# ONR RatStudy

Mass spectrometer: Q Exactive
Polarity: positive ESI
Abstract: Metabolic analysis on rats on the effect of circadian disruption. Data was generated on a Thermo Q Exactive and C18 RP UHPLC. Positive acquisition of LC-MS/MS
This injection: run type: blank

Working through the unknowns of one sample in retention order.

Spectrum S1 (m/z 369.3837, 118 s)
(81.0700,8) (C6H9+)
(83.0857,6) (C6H11+)
(88.0759,9) (C4H10NO+)
(95.0855,8) (C7H11+)
(109.1012,5) (C8H13+)
(324.3259,100) (C21H42NO+ loss of C2H7N)
(325.3295,25)
(369.3844,62) (C23H49N2O+ precursor)
[M+H]+ of C23H48N2O; a weak lead is Stearamidopropyl dimethylamine, CCCCCCCCCCCCCCCCCC(=O)NCCCN(C)C or something close to it. Class: Fatty Acyls. Estimated probability 0.51.
Chance of each structure for C23H48N2O [M+H]+: Stearamidopropyl dimethylamine, CCCCCCCCCCCCCCCCCC(=O)NCCCN(C)C (43%); N-[3-(dimethylamino)propyl]-16-methylheptadecanamide, CC(C)CCCCCCCCCCCCCCC(=O)NCCCN(C)C (3%); something else (54%)

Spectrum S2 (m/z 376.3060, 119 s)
(83.0857,18) (C6H11+)
(89.0598,25)
(95.0857,28) (C7H11+)
(107.0856,26) (C8H11+)
(109.1012,20) (C8H13+)
(121.1012,26) (C9H13+)
(135.1169,100) (C10H15+)
(149.1326,13) (C11H17+)
(151.0966,40) (C6H15O4+)
(191.1793,34) (C14H23+)
C20H42NO5+; most likely C20H38O5 as [M+NH4]+. No structure assigned. Estimated probability 0.89.

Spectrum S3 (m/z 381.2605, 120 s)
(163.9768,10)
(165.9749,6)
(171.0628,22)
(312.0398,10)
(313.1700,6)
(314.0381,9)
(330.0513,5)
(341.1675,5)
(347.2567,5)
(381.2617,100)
The ion is C20H38NaO5+. This ion alone may not settle the call.

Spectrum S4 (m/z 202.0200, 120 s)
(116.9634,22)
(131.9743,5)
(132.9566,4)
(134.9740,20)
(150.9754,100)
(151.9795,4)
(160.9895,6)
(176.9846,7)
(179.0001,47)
Likely inorganic or metal-containing ion. Estimated probability 0.80.

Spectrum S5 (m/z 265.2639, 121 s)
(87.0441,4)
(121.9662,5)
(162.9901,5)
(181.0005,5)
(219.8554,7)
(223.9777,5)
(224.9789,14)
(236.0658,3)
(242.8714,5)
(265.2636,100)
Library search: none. Formula: undetermined.

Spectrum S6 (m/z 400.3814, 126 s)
(81.0702,10) (C6H9+)
(88.0758,17) (C4H10NO+)
(89.0599,28)
(95.0857,10) (C7H11+)
(121.9660,13)
(133.0860,15)
(311.2942,21) (C20H39O2+ loss of C4H11NO)
(338.3409,33) (C22H44NO+ loss of C2H6O2)
(339.3454,10)
(400.3791,100) (C24H50NO3+ precursor)
Best ion formula, uncertain: C24H50NO3+. The call may need more than this one scan. Estimated probability 0.64.
Chance of each structure for C24H50NO3 [M]+: 2-hydroxyethyl-dimethyl-(2-octadecanoyloxyethyl)azanium, CCCCCCCCCCCCCCCCCC(=O)OCC[N+](C)(C)CCO (28%); something else (72%)

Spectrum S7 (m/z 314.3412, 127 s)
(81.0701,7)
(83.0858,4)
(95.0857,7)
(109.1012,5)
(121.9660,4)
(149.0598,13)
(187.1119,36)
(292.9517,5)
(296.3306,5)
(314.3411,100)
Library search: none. Formula: undetermined. Precursor loses H2O to 296.3306.

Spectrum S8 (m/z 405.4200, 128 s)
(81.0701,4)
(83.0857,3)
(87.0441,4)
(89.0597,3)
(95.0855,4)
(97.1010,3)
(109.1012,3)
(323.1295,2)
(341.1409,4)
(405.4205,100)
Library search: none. Formula: undetermined.

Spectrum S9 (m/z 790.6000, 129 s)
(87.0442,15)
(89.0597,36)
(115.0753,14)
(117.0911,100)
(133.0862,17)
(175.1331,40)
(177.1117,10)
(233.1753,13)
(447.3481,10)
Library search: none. Formula: undetermined.

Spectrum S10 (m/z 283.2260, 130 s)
(81.0701,83) (C6H9+)
(83.0857,58) (C6H11+)
(89.0599,87)
(95.0855,100) (C7H11+)
(109.1013,58) (C8H13+)
(121.1013,65) (C9H13+)
(133.0859,50)
(135.1171,59) (C10H15+)
(237.2215,55) (C16H29O+ loss of CH2O2)
(283.2256,47) (C17H31O3+ precursor)
Best ion formula, uncertain: C17H31O3+. Estimated probability 0.77.
Chance of each structure for C17H30O3 [M+H]+: 3-tridecyloxolane-2,5-dione, CCCCCCCCCCCCCC1CC(=O)OC1=O (6%); 3-dodecyloxane-2,6-dione, CCCCCCCCCCCCC1CCC(=O)OC1=O (5%); something else (89%)

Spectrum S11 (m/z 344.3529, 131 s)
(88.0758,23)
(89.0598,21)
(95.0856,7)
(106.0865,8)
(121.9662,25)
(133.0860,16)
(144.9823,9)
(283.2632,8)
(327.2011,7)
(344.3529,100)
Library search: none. Formula: undetermined.

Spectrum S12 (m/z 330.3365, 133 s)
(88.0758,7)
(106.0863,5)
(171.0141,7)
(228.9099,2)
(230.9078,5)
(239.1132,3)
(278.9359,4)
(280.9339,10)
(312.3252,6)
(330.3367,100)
Best ion formula, uncertain: C20H44NO2+.

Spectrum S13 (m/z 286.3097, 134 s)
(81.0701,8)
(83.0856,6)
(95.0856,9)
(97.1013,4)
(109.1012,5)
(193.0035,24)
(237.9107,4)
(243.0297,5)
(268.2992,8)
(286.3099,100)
C18H40NO+; most likely C18H39NO as [M+H]+. No structure assigned.

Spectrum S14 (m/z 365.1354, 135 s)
(81.0701,13) (C6H9+)
(83.0857,17) (C6H11+)
(85.1013,12) (C6H13+)
(89.0598,25)
(95.0856,16) (C7H11+)
(97.1013,14) (C7H13+)
(133.0857,11)
(195.1226,10)
(349.2751,12)
(365.1363,100) (C20H22NaO5+ precursor)
Best ion formula, uncertain: C20H22NaO5+. Estimated probability 0.60.

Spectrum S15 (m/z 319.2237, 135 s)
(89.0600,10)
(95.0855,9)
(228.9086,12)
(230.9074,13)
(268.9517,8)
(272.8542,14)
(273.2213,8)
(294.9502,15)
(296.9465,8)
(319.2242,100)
The ion is C18H32NaO3+. This ion alone may not settle the call.
